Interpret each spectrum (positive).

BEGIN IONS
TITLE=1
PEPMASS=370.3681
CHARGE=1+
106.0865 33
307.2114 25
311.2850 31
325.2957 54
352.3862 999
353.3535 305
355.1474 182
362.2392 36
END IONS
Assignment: Tentative composition C23H48NO2+. A better scan would help confirm this. Much of the strong signal is not assigned to this ion. Observed at 23.6 min.

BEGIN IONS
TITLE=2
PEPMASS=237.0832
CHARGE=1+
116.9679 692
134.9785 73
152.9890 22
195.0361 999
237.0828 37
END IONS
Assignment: Reads as calcium adduct ion (CaC8H21O3S+). (p = 0.93). Observed at 23.6 min.

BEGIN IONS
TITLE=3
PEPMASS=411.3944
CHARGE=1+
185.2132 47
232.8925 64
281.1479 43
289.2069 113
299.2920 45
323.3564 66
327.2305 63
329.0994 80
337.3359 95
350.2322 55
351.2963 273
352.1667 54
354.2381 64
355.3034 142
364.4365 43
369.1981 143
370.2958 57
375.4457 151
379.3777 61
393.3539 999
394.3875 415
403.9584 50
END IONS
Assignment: Tentative composition C25H51N2O2+. A better scan would help confirm this. Much of the strong signal is not assigned to this ion. Observed at 23.7 min.

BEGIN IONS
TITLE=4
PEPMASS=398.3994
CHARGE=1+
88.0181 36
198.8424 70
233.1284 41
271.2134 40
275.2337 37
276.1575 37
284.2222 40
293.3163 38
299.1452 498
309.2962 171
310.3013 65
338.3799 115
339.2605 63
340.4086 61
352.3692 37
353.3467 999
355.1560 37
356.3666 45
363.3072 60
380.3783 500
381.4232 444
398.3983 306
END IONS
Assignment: Tentative composition C25H52NO2+. A better scan would help confirm this. Much of the strong signal is not assigned to this ion. Observed at 23.7 min.

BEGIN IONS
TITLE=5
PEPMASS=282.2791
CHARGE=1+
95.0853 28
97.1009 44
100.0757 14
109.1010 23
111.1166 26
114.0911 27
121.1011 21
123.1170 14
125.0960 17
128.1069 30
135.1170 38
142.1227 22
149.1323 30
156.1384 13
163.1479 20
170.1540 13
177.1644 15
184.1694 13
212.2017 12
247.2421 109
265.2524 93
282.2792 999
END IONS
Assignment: Tentatively the lipid FA 18:1 amide (C18H35NO, [M+H]+). (p = 0.61). Observed at 23.7 min.
Peak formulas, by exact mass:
  282.2792 C18H36NO+ precursor
  265.2524 C18H33O+ (NH3 lost)
  247.2421 C18H31+ (H2O + NH3 lost)
  212.2017 C13H26NO+ (C5H10 lost)
  184.1694 C11H22NO+ (C7H14 lost)
  170.1540 C10H20NO+ (C8H16 lost)
  156.1384 C9H18NO+ (C9H18 lost)
  149.1323 C11H17+ (C7H19NO lost)
  142.1227 C8H16NO+ (C10H20 lost)
  135.1170 C10H15+ (C8H21NO lost)
  128.1069 C7H14NO+ (C11H22 lost)
  125.0960 C8H13O+ (C10H23N lost)
  123.1170 C9H15+ (C9H21NO lost)
  121.1011 C9H13+ (C9H23NO lost)
  114.0911 C6H12NO+ (C12H24 lost)
  111.1166 C8H15+ (C10H21NO lost)
  109.1010 C8H13+ (C10H23NO lost)
  100.0757 C5H10NO+ (C13H26 lost)
  97.1009 C7H13+ (C11H23NO lost)
  95.0853 C7H11+ (C11H25NO lost)

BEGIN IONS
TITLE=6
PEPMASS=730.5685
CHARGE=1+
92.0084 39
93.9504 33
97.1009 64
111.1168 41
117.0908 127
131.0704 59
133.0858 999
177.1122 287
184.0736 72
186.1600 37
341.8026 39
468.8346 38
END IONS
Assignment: [M+NH4]+ of C37H76O12; a weak lead is CCCCCCCCCCCCCCCOCCOCCOCCOCCOCCOCCOCCOCCOCCOCCOCCO or something close to it. Class: Organooxygen compounds. (p = 0.55). Observed at 23.7 min.
Peak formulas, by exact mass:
  177.1122 C8H17O4+
  133.0858 C6H13O3+
  131.0704 C6H11O3+
  117.0908 C6H13O2+
  111.1168 C8H15+
  97.1009 C7H13+
Candidates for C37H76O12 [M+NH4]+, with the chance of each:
  CCCCCCCCCCCCCCCOCCOCCOCCOCCOCCOCCOCCOCCOCCOCCOCCO, p=0.55
  other, p=0.45

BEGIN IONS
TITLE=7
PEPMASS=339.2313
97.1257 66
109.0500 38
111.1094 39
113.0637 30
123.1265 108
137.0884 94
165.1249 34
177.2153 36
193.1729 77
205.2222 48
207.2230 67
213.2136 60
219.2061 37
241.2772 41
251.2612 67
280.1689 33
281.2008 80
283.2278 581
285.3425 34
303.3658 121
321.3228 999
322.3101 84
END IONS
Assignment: The ion is C23H31O2+. A better scan would help confirm this. Much of the strong signal is not assigned to this ion. Observed at 23.8 min.

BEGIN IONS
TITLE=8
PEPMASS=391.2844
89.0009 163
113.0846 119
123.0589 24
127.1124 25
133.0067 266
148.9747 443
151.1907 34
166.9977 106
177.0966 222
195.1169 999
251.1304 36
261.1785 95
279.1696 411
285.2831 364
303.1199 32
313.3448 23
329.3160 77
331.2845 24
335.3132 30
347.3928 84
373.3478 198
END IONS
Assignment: Tentative composition C24H39O4+. Much of the strong signal is not assigned to this ion. Observed at 23.9 min.

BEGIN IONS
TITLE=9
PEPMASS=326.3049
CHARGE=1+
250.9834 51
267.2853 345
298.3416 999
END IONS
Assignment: The ion is C20H40NO2+. Much of the strong signal is not assigned to this ion. Observed at 23.9 min.

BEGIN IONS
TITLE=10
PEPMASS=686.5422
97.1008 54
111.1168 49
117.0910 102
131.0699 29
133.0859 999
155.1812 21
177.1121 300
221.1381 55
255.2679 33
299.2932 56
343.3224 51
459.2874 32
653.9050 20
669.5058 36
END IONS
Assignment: [M+NH4]+ of C35H72O11; a weak lead is CCCCCCCCCCCCCCCOCCOCCOCCOCCOCCOCCOCCOCCOCCOCCO or something close to it. Class: Organooxygen compounds. (p = 0.51). Observed at 23.9 min.
Peak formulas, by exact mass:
  299.2932 C19H39O2+
  221.1381 C10H21O5+
  177.1121 C8H17O4+
  133.0859 C6H13O3+
  117.0910 C6H13O2+
  111.1168 C8H15+
  97.1008 C7H13+
Candidates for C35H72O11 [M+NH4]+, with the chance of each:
  CCCCCCCCCCCCCCCOCCOCCOCCOCCOCCOCCOCCOCCOCCOCCO, p=0.51
  other, p=0.49

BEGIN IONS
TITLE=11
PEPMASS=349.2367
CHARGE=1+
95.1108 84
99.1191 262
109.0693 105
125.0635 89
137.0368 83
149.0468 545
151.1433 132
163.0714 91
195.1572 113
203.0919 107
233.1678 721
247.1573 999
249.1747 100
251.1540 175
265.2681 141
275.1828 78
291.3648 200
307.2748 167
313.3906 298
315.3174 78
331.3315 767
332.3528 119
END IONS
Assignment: The ion is C21H33O4+. A better scan would help confirm this. Much of the strong signal is not assigned to this ion. Observed at 24.1 min.

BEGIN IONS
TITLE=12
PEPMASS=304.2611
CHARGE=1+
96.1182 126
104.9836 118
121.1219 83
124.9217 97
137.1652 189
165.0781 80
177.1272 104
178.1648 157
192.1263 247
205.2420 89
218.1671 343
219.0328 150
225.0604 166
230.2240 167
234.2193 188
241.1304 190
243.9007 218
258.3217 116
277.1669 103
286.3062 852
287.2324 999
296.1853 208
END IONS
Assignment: The ion is C18H35NNaO+. Another ion of the same compound would help confirm this. Much of the strong signal is not assigned to this ion. Observed at 24.2 min.

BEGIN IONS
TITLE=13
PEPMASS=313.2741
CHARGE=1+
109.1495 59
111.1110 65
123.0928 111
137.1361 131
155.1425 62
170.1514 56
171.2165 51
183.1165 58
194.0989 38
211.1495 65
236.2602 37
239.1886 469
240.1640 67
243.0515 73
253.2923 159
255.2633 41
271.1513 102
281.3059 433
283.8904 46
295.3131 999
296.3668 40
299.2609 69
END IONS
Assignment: The ion is C19H37O3+. A better scan would help confirm this. Much of the strong signal is not assigned to this ion. Observed at 24.3 min.

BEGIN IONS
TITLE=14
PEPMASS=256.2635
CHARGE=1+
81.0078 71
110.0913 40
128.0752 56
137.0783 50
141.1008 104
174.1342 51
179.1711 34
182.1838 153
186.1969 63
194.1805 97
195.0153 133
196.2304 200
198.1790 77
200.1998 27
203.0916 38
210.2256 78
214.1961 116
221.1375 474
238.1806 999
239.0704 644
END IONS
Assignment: Tentative composition C16H34NO+. A better scan would help confirm this. Observed at 24.3 min.

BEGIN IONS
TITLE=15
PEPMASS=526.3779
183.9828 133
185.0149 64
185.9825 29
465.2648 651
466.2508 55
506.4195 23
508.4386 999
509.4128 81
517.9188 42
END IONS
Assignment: Tentative composition C26H55NO7P+. What was isolated is the M+2 isotope of that ion. Observed at 24.4 min.

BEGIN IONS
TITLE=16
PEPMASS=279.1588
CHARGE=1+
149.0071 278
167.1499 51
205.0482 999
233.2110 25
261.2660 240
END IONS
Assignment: The ion is C16H23O4+. A better scan would help confirm this. Much of the strong signal is not assigned to this ion. Observed at 24.5 min.

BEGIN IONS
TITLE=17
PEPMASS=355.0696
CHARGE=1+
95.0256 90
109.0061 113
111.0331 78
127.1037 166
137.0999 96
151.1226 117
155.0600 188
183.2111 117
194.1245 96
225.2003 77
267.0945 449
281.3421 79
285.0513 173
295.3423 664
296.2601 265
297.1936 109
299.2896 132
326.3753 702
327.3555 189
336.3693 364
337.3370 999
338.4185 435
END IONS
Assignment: Reads as siloxane background ion. A better scan would help confirm this. (p = 0.93). Observed at 24.5 min.

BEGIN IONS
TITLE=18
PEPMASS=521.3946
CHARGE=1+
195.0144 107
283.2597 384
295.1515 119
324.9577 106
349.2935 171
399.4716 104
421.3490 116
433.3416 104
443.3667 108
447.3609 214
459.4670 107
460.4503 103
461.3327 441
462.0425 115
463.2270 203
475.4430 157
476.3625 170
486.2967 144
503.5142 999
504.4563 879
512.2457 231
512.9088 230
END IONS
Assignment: Tentative composition C30H53N2O5+. A better scan would help confirm this. Much of the strong signal is not assigned to this ion. Observed at 24.5 min.

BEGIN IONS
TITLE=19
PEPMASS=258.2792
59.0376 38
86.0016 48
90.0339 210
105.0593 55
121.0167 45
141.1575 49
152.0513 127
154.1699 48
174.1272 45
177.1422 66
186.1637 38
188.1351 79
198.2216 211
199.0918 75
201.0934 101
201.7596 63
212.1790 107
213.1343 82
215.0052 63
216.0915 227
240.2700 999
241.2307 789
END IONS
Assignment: Tentative composition C16H36NO+. Observed at 24.7 min.

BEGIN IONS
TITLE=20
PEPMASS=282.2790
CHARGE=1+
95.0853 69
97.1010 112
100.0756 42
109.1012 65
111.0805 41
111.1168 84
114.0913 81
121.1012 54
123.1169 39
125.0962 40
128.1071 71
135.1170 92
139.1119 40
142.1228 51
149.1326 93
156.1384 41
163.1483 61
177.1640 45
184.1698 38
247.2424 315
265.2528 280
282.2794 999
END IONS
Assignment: Tentatively the lipid FA 18:1 amide (C18H35NO, [M+H]+). (p = 0.53). Observed at 24.7 min.
Peak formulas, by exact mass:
  282.2794 C18H36NO+ precursor
  265.2528 C18H33O+ (NH3 lost)
  247.2424 C18H31+ (H2O + NH3 lost)
  184.1698 C11H22NO+ (C7H14 lost)
  156.1384 C9H18NO+ (C9H18 lost)
  149.1326 C11H17+ (C7H19NO lost)
  142.1228 C8H16NO+ (C10H20 lost)
  139.1119 C9H15O+ (C9H21N lost)
  135.1170 C10H15+ (C8H21NO lost)
  128.1071 C7H14NO+ (C11H22 lost)
  125.0962 C8H13O+ (C10H23N lost)
  123.1169 C9H15+ (C9H21NO lost)
  121.1012 C9H13+ (C9H23NO lost)
  114.0913 C6H12NO+ (C12H24 lost)
  111.1168 C8H15+ (C10H21NO lost)
  111.0805 C7H11O+ (C11H25N lost)
  109.1012 C8H13+ (C10H23NO lost)
  100.0756 C5H10NO+ (C13H26 lost)
  97.1010 C7H13+ (C11H23NO lost)
  95.0853 C7H11+ (C11H25NO lost)

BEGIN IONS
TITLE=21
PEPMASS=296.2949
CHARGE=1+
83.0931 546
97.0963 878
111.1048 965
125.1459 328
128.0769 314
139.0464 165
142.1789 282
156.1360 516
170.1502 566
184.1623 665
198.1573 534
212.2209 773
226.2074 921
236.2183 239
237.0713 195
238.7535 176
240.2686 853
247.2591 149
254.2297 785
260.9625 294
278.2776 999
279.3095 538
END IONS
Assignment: The ion is C19H38NO+. A better scan would help confirm this. Much of the strong signal is not assigned to this ion. Observed at 24.8 min.

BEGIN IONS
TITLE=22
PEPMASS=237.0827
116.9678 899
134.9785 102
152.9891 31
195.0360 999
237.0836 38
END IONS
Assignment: Reads as calcium adduct ion (CaC8H21O3S+). (p = 0.93). Observed at 24.8 min.

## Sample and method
Organism: Homo sapiens
Mass spectrometer: LTQ Orbitrap Velos
Time: 0 h
Treatment: mock infection (no virus)
Method: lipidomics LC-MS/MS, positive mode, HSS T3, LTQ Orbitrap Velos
Material: primary lung fibroblasts
Project: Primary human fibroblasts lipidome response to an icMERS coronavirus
